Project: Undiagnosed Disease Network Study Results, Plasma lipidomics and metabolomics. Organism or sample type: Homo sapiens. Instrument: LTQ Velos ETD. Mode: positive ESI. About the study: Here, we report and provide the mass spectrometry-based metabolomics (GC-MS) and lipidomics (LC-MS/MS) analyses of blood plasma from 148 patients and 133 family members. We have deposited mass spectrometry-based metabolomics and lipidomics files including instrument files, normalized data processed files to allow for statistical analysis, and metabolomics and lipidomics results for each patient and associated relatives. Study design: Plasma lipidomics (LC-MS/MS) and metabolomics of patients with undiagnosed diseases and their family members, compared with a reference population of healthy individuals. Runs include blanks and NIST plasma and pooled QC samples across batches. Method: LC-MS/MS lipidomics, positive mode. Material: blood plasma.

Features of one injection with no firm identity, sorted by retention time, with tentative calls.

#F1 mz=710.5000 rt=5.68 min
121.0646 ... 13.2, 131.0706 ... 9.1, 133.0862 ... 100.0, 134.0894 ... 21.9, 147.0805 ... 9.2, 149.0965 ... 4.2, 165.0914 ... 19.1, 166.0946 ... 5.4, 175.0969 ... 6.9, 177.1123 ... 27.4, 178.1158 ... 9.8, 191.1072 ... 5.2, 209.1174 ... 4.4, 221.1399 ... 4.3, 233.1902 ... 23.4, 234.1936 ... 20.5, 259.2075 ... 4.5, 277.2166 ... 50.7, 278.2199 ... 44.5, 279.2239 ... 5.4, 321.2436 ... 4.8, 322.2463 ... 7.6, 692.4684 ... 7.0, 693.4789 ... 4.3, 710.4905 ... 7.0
Fragments with one fitting formula: 165.0914 C10H13O2+, 133.0862 C6H13O3+, 131.0706 C6H11O3+. Possible markers: 133.0862 (polyethylene glycol unit).

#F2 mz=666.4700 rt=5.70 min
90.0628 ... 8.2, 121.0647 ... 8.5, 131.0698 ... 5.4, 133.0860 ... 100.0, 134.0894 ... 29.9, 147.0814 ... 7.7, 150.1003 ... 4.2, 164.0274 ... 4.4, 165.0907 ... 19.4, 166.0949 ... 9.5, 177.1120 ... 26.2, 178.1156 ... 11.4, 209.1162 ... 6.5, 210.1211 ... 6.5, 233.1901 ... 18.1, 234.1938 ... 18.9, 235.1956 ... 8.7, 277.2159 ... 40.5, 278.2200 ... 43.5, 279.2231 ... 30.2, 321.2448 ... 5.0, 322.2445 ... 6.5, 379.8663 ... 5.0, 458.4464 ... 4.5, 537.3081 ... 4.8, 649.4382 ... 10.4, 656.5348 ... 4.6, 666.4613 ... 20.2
C34H66NO11+; most likely C34H62O11 as [M+NH4]+. No structure assigned. The selected precursor is its M+2 isotope peak. Confidence 0.83.

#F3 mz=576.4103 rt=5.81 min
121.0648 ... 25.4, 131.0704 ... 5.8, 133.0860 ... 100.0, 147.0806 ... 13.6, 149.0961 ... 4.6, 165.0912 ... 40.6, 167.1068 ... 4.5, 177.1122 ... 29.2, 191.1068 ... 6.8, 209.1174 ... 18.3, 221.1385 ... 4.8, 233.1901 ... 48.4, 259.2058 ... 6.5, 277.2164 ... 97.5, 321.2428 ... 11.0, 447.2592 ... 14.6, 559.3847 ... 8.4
[M+NH4]+ of C30H54O9; best candidate, uncertain: Anapoe-X-114, CC(C)(C)CC(C)(C)c1ccc(OCCOCCOCCOCCOCCOCCOCCOCCO)cc1. Confidence 0.61.
Ranked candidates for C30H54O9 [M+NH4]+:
Anapoe-X-114, CC(C)(C)CC(C)(C)c1ccc(OCCOCCOCCOCCOCCOCCOCCOCCO)cc1: 0.61
other: 0.39
Peaks:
m/z 559.3847 C30H55O9+ (loss of NH3)
m/z 447.2592 C22H39O9+ (loss of C8H19N)
m/z 277.2164 C18H29O2+
m/z 259.2058 C18H27O+
m/z 233.1901 C16H25O+
m/z 221.1385 C10H21O5+
m/z 209.1174 C12H17O3+
m/z 191.1068 C12H15O2+
m/z 177.1122 C8H17O4+
m/z 167.1068 C10H15O2+
m/z 165.0912 C10H13O2+
m/z 149.0961 C10H13O+
m/z 147.0806 C10H11O+
m/z 133.0860 C6H13O3+
m/z 131.0704 C6H11O3+
m/z 121.0648 C8H9O+

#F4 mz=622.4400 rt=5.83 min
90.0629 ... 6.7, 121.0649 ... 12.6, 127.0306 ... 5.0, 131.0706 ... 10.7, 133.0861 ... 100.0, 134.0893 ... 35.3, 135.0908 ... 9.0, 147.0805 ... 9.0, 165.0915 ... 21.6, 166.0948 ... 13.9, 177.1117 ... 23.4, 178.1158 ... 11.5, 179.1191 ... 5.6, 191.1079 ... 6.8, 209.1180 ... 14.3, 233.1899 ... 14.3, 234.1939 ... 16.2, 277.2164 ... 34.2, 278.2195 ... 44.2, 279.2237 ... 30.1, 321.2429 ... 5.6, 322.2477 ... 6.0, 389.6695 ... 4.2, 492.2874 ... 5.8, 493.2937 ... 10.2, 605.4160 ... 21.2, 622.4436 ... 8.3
Mass differences fit NH3 to 605.4160. Fragments with one fitting formula: 165.0915 C10H13O2+, 133.0861 C6H13O3+, 131.0706 C6H11O3+, 121.0649 C8H9O+. Possible markers: 133.0861 (polyethylene glycol unit).

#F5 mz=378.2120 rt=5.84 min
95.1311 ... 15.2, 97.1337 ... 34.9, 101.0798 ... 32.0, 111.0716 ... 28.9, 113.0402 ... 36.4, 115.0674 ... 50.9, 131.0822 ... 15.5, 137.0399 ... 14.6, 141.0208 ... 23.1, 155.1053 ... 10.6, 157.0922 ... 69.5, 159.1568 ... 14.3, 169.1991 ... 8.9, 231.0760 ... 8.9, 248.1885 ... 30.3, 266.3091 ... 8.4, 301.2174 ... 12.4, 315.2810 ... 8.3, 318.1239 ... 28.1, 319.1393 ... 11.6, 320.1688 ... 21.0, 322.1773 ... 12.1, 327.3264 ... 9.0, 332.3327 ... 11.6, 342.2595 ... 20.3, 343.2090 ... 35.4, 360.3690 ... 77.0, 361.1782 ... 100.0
Mass differences fit C3H9N to 319.1393.

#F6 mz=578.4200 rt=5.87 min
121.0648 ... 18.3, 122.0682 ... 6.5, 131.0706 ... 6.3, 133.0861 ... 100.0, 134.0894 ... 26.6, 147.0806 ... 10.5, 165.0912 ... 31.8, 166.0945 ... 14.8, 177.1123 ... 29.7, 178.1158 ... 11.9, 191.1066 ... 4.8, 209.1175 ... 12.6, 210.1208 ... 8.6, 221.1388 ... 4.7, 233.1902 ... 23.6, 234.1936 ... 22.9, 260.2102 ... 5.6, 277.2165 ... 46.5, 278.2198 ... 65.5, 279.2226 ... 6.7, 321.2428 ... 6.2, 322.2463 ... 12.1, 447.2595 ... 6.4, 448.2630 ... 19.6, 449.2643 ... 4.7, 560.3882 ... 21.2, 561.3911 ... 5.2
Fragments with one fitting formula: 133.0861 C6H13O3+, 131.0706 C6H11O3+, 121.0648 C8H9O+. Possible markers: 133.0861 (polyethylene glycol unit).

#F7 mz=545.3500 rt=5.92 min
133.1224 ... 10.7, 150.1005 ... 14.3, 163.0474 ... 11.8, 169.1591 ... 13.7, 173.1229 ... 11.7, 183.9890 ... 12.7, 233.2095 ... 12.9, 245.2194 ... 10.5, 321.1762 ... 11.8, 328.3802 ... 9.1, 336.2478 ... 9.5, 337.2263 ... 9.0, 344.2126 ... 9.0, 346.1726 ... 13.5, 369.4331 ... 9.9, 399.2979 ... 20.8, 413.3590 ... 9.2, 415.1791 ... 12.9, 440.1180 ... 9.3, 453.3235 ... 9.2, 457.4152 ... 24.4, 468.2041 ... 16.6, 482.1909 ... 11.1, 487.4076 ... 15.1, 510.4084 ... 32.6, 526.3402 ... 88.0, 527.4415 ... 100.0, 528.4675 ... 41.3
Fragments with one fitting formula: 169.1591 C11H21O+, 133.1224 C7H17O2+.

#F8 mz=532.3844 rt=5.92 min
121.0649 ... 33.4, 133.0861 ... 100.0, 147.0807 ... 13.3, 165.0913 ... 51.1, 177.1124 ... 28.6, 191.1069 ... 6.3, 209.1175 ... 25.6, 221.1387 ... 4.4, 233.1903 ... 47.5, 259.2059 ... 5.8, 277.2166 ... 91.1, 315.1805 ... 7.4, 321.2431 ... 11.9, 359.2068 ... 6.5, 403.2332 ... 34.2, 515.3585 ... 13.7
Likely CC(C)(C)CC(C)(C)c1ccc(OCCOCCOCCOCCOCCOCCOCCO)cc1 (C28H50O8, [M+NH4]+). Confidence 0.73.
Ranked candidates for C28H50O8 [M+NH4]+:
CC(C)(C)CC(C)(C)c1ccc(OCCOCCOCCOCCOCCOCCOCCO)cc1: 0.73
other: 0.27
Peaks:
m/z 515.3585 C28H51O8+ (loss of NH3)
m/z 403.2332 C20H35O8+ (*c1ccc(OCCOCCOCCOCCOCCOCCOCCO)cc1)
m/z 359.2068 C18H31O7+ (loss of C10H23NO)
m/z 315.1805 C16H27O6+
m/z 277.2166 C18H29O2+ (*CCOCCOc1ccc(C(C)(C)CC(C)(C)C)cc1)
m/z 259.2059 C18H27O+
m/z 233.1903 C16H25O+ (*CCOc1ccc(C(C)(C)CC(C)(C)C)cc1)
m/z 209.1175 C12H17O3+
m/z 191.1069 C12H15O2+
m/z 165.0913 C10H13O2+
m/z 147.0807 C10H11O+
m/z 121.0649 C8H9O+

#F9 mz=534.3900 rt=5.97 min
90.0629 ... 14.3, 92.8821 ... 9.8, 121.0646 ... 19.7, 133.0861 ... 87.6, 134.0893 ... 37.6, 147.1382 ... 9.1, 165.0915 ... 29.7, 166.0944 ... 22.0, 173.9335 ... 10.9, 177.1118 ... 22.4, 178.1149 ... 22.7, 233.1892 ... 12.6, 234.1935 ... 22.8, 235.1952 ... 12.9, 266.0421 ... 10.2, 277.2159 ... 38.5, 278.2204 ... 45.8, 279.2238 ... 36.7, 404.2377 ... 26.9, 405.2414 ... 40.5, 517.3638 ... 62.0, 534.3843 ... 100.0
Tentative composition C28H54NO8+. The selected precursor is its M+2 isotope peak.

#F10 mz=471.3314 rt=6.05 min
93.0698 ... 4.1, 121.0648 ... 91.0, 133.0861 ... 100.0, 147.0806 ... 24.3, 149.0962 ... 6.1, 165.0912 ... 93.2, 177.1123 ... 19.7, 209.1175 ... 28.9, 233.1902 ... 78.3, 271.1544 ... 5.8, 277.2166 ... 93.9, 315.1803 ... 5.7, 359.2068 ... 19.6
[M+H]+ of C26H46O7; best candidate, uncertain: CC(C)(C)CC(C)(C)c1ccc(OCCOCCOCCOCCOCCOCCO)cc1. Confidence 0.67.
Ranked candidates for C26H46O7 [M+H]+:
CC(C)(C)CC(C)(C)c1ccc(OCCOCCOCCOCCOCCOCCO)cc1: 0.67
other: 0.33
Peaks:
m/z 359.2068 C18H31O7+ (loss of C8H16)
m/z 315.1803 C16H27O6+ (loss of C10H20O)
m/z 277.2166 C18H29O2+ (loss of C8H18O5)
m/z 271.1544 C14H23O5+
m/z 233.1902 C16H25O+
m/z 209.1175 C12H17O3+
m/z 165.0912 C10H13O2+
m/z 149.0962 C10H13O+
m/z 147.0806 C10H11O+
m/z 121.0648 C8H9O+
m/z 93.0698 C7H9+

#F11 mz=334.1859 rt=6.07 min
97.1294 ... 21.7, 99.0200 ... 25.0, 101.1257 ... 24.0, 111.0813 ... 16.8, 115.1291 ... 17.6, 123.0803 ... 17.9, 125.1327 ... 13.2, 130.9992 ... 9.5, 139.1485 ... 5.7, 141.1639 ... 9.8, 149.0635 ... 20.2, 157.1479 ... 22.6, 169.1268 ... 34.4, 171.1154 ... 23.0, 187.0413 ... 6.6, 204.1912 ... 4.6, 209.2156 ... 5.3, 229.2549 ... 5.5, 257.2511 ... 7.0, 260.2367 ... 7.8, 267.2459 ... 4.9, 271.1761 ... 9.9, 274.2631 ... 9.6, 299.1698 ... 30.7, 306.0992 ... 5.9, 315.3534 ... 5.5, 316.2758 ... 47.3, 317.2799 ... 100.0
Composition C15H28NO7+; not identified further. A better scan would help confirm this. Much of the strong signal is not assigned to this ion.

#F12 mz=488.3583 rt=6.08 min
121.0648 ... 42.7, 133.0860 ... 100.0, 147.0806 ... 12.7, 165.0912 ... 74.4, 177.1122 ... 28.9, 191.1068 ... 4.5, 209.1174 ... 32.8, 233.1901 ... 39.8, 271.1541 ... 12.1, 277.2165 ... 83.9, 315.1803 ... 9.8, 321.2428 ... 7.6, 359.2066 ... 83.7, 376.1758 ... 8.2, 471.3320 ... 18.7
Likely CC(C)(C)CC(C)(C)c1ccc(OCCOCCOCCOCCOCCOCCO)cc1 (C26H46O7, [M+NH4]+). Likely class: Benzene and substituted derivatives. Confidence 0.73.
Ranked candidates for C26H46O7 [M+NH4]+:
CC(C)(C)CC(C)(C)c1ccc(OCCOCCOCCOCCOCCOCCO)cc1: 0.73
other: 0.27
Peaks:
m/z 471.3320 C26H47O7+ (loss of NH3)
m/z 359.2066 C18H31O7+ (*c1ccc(OCCOCCOCCOCCOCCOCCO)cc1)
m/z 315.1803 C16H27O6+ (loss of C10H23NO)
m/z 271.1541 C14H23O5+
m/z 233.1901 C16H25O+ (*CCOc1ccc(C(C)(C)CC(C)(C)C)cc1)
m/z 209.1174 C12H17O3+
m/z 191.1068 C12H15O2+
m/z 165.0912 C10H13O2+
m/z 147.0806 C10H11O+
m/z 121.0648 C8H9O+

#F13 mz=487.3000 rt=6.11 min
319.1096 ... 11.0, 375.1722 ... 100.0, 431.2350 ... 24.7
[M+H]+ of C29H43O4P; best candidate, uncertain: CC(C)(C)c1cc2c(c(C(C)(C)C)c1)OP(=O)(O)Oc1c(cc(C(C)(C)C)cc1C(C)(C)C)C2. Likely class: Organic phosphoric acids and derivatives. Confidence 0.52.
Ranked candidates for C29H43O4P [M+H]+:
CC(C)(C)c1cc2c(c(C(C)(C)C)c1)OP(=O)(O)Oc1c(cc(C(C)(C)C)cc1C(C)(C)C)C2: 0.52
CC(C)(C)c1ccc2c(C(C)(C)C)c1Cc1c(C(C)(C)C)ccc(c1C(C)(C)C)OP(=O)(O)O2: 0.04
COP1(=O)Oc2c(cc(C(C)(C)C)cc2C(C)(C)C)-c2cc(C(C)(C)C)cc(C(C)(C)C)c2O1: 0.04
CC(C)(C)c1cc2c(c(C(C)(C)C)c1)Cc1c(cc(C(C)(C)C)cc1C(C)(C)C)OP(=O)(O)O2: 0.04
other: 0.36
Peaks:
m/z 431.2350 C25H36O4P+ (loss of C4H8)
m/z 375.1722 C21H28O4P+ (loss of C8H16)
m/z 319.1096 C17H20O4P+ (loss of C12H24)

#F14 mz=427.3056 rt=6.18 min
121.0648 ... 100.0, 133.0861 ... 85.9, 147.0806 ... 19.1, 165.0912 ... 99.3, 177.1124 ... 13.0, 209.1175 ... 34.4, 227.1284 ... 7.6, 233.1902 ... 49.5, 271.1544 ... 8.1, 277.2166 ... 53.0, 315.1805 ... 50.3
[M+H]+ of C24H42O6; best candidate, uncertain: CC(C)(C)CC(C)(C)c1ccc(OCCOCCOCCOCCOCCO)cc1. Confidence 0.69.
Ranked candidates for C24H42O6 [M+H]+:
CC(C)(C)CC(C)(C)c1ccc(OCCOCCOCCOCCOCCO)cc1: 0.69
CCCCCC(C)(C)c1ccc(OCCOCCOCCOCCOCCO)cc1: 0.04
other: 0.27
Peaks:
m/z 315.1805 C16H27O6+ (loss of C8H16)
m/z 277.2166 C18H29O2+ (loss of C6H14O4)
m/z 271.1544 C14H23O5+ (loss of C10H20O)
m/z 233.1902 C16H25O+ (loss of C8H18O5)
m/z 227.1284 C12H19O4+
m/z 209.1175 C12H17O3+
m/z 165.0912 C10H13O2+
m/z 147.0806 C10H11O+
m/z 121.0648 C8H9O+

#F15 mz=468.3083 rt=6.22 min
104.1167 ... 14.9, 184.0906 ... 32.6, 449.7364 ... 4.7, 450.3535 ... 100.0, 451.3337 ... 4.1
Composition C22H47NO7P+; not identified further. A better scan would help confirm this. Much of the strong signal is not assigned to this ion.

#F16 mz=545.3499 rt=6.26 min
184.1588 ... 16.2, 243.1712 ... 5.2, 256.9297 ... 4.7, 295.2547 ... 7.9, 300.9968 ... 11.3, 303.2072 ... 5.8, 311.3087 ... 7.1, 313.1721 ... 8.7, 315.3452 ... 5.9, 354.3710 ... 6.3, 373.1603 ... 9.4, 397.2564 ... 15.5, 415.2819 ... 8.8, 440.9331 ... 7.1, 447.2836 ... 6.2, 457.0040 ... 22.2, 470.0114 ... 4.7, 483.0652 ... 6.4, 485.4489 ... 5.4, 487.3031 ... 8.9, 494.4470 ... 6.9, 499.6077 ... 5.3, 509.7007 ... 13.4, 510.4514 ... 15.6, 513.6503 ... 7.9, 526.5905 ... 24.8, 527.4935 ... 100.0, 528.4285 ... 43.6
Tentative composition C31H50N2O4P+. This ion alone may not settle the call. Much of the strong signal is not assigned to this ion.

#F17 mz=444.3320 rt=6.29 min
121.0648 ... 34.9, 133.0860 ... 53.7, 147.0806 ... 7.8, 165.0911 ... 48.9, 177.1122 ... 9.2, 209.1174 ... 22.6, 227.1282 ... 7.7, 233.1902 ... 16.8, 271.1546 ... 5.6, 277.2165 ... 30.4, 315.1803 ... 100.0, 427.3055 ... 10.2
Likely CC(C)(C)CC(C)(C)c1ccc(OCCOCCOCCOCCOCCO)cc1 (C24H42O6, [M+NH4]+). Confidence 0.71.
Ranked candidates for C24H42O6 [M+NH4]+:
CC(C)(C)CC(C)(C)c1ccc(OCCOCCOCCOCCOCCO)cc1: 0.71
CCCCCC(C)(C)c1ccc(OCCOCCOCCOCCOCCO)cc1: 0.04
other: 0.25
Peaks:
m/z 427.3055 C24H43O6+ (loss of NH3)
m/z 315.1803 C16H27O6+ (*c1ccc(OCCOCCOCCOCCOCCO)cc1)
m/z 271.1546 C14H23O5+ (loss of C10H23NO)
m/z 233.1902 C16H25O+ (*CCOc1ccc(C(C)(C)CC(C)(C)C)cc1)
m/z 227.1282 C12H19O4+
m/z 209.1174 C12H17O3+
m/z 165.0911 C10H13O2+
m/z 147.0806 C10H11O+
m/z 121.0648 C8H9O+

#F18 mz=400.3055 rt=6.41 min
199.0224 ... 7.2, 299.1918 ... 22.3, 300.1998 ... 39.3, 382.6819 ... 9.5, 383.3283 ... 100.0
Tentative composition C22H42NO5+. A better scan would help confirm this. Much of the strong signal is not assigned to this ion.

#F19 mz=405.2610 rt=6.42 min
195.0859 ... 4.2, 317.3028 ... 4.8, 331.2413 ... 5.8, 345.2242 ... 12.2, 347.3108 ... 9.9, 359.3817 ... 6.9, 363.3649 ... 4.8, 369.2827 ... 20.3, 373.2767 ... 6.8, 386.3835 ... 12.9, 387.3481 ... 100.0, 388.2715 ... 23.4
Tentative composition C22H38NaO5+. This ion alone may not settle the call. Much of the strong signal is not assigned to this ion.
